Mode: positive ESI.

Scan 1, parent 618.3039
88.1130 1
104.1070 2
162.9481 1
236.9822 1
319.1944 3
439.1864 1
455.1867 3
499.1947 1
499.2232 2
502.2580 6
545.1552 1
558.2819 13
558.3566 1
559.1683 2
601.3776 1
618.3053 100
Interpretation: Mass differences fit C2H4O2 to 558.2819. Low-mass fragments fit 104.1070 C5H14NO+. Often a marker: 104.1070 (choline); isomers are possible. Elutes at 79 s.

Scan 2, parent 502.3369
55.0584 1
83.0874 3
88.1128 2
100.1130 35
119.0854 1
133.0874 1
189.1644 1 C14H21+
203.1811 1
247.2009 1
269.2283 1
287.2343 1
291.2348 1
313.2716 1 C19H37O3+
330.2820 1
359.2067 2 C18H31O7+
361.2724 10 C23H37O3+
403.2328 1
443.2732 2
484.2831 7
485.2878 3
485.3456 8
502.3343 100 C26H48NO8+ precursor
Interpretation: Ion formula probably C26H48NO8+. This spectrum alone may not be enough to confirm it. Estimated probability 0.66. Elutes at 85 s.

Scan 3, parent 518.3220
86.0979 1
88.1120 2 C5H14N+
104.1080 1
146.9816 8 C2H5NaO4P+
257.2473 1
313.2734 12 C19H37O3+
459.2476 35 C21H41NaO7P+
516.6935 1
518.3202 100 C24H50NNaO7P+ precursor
Interpretation: Tentatively the lipid LPC 16:0 (C24H50NO7P, [M+Na]+). Estimated probability 0.63. Elutes at 85 s.

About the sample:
Organism: Homo sapiens
Run details: clinical group: scleroderma, high risk, normal pulmonary pressures; method: reversed-phase LC-MS, positive mode, QTOF; material: plasma; treatment: rest
Title: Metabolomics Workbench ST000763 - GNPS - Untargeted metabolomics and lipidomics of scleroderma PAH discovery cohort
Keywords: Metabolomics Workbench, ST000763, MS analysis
